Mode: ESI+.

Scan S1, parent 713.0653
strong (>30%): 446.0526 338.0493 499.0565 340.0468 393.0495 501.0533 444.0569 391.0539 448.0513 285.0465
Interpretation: Formula candidates: C18H26N4O24P+ (100% of fragment height). RT = 21 s

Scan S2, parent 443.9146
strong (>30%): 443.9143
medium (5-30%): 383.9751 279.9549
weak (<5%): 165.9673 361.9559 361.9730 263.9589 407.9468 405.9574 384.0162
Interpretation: Reads as inorganic or metal-containing ion. RT = 27 s

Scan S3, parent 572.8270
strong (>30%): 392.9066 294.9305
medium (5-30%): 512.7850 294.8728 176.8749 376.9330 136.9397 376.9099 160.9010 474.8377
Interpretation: Reads as inorganic or metal-containing ion. RT = 27 s

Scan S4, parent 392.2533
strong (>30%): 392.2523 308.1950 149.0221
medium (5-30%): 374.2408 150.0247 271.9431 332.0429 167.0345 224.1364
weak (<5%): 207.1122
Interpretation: C21H34N3O4+; most likely C21H33N3O4 as [M+H]+. No structure assigned. A better scan would help confirm this. RT = 45 s.
Chance of each structure for C21H33N3O4 [M+H]+: CC(C)(C)C(=O)Nc1cc(NC(=O)C(C)(C)C)c(O)c(NC(=O)C(C)(C)C)c1 (in silico), p=14%; something else, p=86%
Peak assignments: 207.1122 C11H15N2O2+ (loss of C10H19NO2); 308.1950 C16H26N3O3+ (loss of C5H8O); 374.2408 C21H32N3O3+ (loss of H2O); 392.2523 C21H34N3O4+ precursor

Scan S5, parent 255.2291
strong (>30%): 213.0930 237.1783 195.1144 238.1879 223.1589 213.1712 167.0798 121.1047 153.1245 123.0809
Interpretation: No confident match or formula. RT = 47 s

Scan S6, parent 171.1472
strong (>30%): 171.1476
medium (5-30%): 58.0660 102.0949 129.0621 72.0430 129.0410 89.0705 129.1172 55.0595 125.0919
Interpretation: Fragments with one fitting formula: 89.0705 C3H9N2O+. RT = 60 s

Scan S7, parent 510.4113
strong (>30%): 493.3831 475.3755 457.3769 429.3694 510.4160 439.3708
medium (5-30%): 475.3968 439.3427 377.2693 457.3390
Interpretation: Precursor loses NH3 to 493.3831, H2O + NH3 to 475.3755. RT = 68 s

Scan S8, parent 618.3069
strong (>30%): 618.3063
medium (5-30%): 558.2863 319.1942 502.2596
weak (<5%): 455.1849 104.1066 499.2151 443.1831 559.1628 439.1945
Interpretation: Precursor loses C2H4O2 to 558.2863. Fragments with one fitting formula: 104.1066 C5H14NO+. Commonly read as 104.1066 (choline), though other structures fit. RT = 72 s

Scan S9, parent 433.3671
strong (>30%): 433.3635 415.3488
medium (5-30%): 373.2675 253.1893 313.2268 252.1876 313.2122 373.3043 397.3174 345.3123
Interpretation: Not annotated. RT = 86 s

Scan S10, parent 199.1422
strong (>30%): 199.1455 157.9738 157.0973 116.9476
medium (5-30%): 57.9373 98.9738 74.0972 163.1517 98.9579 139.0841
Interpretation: Unassigned. RT = 142 s

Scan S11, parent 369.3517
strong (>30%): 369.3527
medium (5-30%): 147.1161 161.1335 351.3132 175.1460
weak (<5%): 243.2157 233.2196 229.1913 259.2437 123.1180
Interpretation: Best ion formula, uncertain: C27H45+. RT = 175 s

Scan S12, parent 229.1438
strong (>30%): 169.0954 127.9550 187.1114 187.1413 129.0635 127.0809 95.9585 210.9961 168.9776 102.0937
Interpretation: No annotation. RT = 209 s

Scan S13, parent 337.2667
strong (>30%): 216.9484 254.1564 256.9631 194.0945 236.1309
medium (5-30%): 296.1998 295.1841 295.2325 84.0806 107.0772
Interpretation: Fragments with one fitting formula: 84.0806 C5H10N+. Commonly read as 84.0806 (lysine or pipecolate immonium), though other structures fit. RT = 268 s

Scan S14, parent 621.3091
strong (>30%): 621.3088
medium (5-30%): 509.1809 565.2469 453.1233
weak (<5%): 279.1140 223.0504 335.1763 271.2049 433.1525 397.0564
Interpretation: C33H51O7P2+; most likely C33H50O7P2 as [M+H]+. No structure assigned. Likely class: Benzene and substituted derivatives. RT = 273 s.
Chance of each structure for C33H50O7P2 [M+H]+: CC(C)(C)c1ccc(OP2OCC3(CO2)COP(=O)(Oc2ccc(C(C)(C)C)cc2C(C)(C)C)OC3)c(C(C)(C)C)c1, p=30%; CC(C)(C)c1ccc(OP2(=O)OCC3(CO2)COP(=O)(c2ccc(C(C)(C)C)cc2C(C)(C)C)OC3)c(C(C)(C)C)c1 (in silico), p=4%; something else, p=66%
Peak assignments: 223.0504 C11H12O3P+; 271.2049 C19H27O+; 279.1140 C15H20O3P+; 335.1763 C19H28O3P+; 433.1525 C19H31O7P2+ (loss of C14H20); 453.1233 C21H27O7P2+ (loss of C12H24); 565.2469 C29H43O7P2+ (loss of C4H8); 621.3088 C33H51O7P2+ precursor

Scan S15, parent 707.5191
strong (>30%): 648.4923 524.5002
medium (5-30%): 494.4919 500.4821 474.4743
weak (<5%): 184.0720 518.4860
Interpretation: Formula candidates: C40H71N2O8+ (83% of fragment height). RT = 314 s

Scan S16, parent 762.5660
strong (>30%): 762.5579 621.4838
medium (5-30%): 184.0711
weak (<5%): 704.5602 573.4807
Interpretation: A weak lead: PS O-35:1, C41H80NO9P, [M+H]+. RT = 341 s.
Peak assignments: 621.4838 C34H70O7P+ (loss of C7H11NO2); 704.5602 C39H79NO7P+ (loss of C2H2O2); 762.5579 C41H81NO9P+ precursor

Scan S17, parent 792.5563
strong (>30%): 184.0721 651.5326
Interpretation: Best ion formula, uncertain: C45H79NO8P+. RT = 405 s.
Peak assignments: 184.0721 C5H15NO4P+; 651.5326 C43H71O4+ (loss of C2H8NO4P)

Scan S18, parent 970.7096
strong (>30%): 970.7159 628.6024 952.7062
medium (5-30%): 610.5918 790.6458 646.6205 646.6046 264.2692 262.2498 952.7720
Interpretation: A weak lead: Hex2Cer 42:3;O2, C54H99NO13, [M+H]+. RT = 433 s.
Peak assignments: 264.2692 C18H34N+; 610.5918 C42H76NO+; 628.6024 C42H78NO2+; 790.6458 C52H86O5+•; 952.7062 C54H98NO12+ (loss of H2O); 970.7159 C54H100NO13+ precursor

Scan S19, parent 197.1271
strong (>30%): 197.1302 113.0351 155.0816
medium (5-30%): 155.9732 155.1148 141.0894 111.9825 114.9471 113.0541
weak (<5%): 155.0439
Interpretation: No annotation. RT = 447 s

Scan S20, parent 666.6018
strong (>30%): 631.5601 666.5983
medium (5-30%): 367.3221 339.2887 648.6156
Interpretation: The ion is C41H80NO5+. A better scan would help confirm this. RT = 511 s

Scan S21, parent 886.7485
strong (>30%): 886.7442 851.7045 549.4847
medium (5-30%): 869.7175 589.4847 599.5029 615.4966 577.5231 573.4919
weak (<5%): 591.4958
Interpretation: The ion is C55H100NO7+. RT = 543 s

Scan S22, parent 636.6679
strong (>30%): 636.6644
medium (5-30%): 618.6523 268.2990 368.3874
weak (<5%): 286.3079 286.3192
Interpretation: [M+H]+ of C42H85NO2; a weak lead is N-[(2S,3R)-3-hydroxyoctadecan-2-yl]tetracosanamide, CCCCCCCCCCCCCCCCCCCCCCCC(=O)NC(C)C(O)CCCCCCCCCCCCCCC or something close to it. RT = 557 s.
Chance of each structure for C42H85NO2 [M+H]+: N-[(2S,3R)-3-hydroxyoctadecan-2-yl]tetracosanamide, CCCCCCCCCCCCCCCCCCCCCCCC(=O)NC(C)C(O)CCCCCCCCCCCCCCC, p=53%; N-(1-hydroxyoctadecan-2-yl)tetracosanamide, CCCCCCCCCCCCCCCCCCCCCCCC(=O)NC(CO)CCCCCCCCCCCCCCCC, p=5%; something else, p=42%
Peak assignments: 268.2990 C18H38N+; 368.3874 C24H50NO+; 618.6523 C42H84NO+ (loss of H2O); 636.6644 C42H86NO2+ precursor

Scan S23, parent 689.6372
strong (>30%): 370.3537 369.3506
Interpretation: Formula candidates: C40H85N2O6+ (73% of fragment height). RT = 626 s

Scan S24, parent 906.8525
strong (>30%): 606.5444 605.5350 607.5473 604.5305 608.5610 603.5259 609.5672
medium (5-30%): 633.5685 632.5627 577.5105
Interpretation: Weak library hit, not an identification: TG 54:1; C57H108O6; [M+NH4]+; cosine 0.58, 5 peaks. RT = 640 s

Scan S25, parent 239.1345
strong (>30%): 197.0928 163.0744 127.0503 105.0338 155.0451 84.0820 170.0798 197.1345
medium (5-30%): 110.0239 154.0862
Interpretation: No confident match or formula. RT = 700 s

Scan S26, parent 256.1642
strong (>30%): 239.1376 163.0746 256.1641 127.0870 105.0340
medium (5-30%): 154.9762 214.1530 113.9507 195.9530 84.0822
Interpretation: Best ion formula, uncertain: C12H22N3O3+. RT = 736 s.
Peak assignments: 105.0340 C7H5O+ (loss of C5H17N3O2); 127.0870 C6H11N2O+ (loss of C6H11NO2); 163.0746 C10H11O2+ (loss of C2H11N3O); 239.1376 C12H19N2O3+ (loss of NH3); 256.1641 C12H22N3O3+ precursor

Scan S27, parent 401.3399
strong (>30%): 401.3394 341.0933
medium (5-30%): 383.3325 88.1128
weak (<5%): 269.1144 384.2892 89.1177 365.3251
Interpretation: Best ion formula, uncertain: C27H45O2+. The call may need more than this one scan. RT = 740 s

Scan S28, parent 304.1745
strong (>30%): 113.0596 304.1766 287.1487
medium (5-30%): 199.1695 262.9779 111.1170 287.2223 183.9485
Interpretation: [M+NH4]+ of C14H22O6; a weak lead is C=C(C)C(=O)OCCOCCOCCOC(=O)C(=C)C or something close to it. RT = 838 s.
Chance of each structure for C14H22O6 [M+NH4]+: C=C(C)C(=O)OCCOCCOCCOC(=O)C(=C)C, p=38%; something else, p=62%
Peak assignments: 111.1170 C8H15+ (loss of C6H11NO6); 113.0596 C6H9O2+ (loss of C8H17NO4); 199.1695 C12H23O2+ (loss of C2H3NO4); 287.1487 C14H23O6+ (loss of NH3); 304.1766 C14H26NO6+ precursor

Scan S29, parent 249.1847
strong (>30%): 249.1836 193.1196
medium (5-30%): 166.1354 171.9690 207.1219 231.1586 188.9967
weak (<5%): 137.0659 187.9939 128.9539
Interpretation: Unassigned. RT = 877 s

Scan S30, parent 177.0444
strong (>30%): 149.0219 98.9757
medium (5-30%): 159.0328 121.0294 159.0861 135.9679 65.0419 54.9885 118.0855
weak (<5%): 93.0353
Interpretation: Reads as calcium adduct ion (CaC5H13O4+). RT = 889 s

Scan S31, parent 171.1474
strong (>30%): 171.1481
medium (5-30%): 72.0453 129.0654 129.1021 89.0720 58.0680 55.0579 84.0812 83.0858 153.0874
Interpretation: C9H19N2O+; most likely C9H18N2O as [M+H]+. No structure assigned. RT = 983 s

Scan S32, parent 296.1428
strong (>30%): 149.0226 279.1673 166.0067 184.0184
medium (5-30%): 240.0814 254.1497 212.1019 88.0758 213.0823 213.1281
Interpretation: Precursor loses C4H8 to 240.0814. Fragments with one fitting formula: 88.0758 C4H10NO+. RT = 1014 s

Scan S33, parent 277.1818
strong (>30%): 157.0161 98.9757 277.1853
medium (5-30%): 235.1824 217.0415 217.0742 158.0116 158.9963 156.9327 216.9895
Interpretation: Reads as calcium adduct ion (CaC11H29N2O3+). RT = 1024 s

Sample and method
Species named by the depositors: Homo sapiens
Title: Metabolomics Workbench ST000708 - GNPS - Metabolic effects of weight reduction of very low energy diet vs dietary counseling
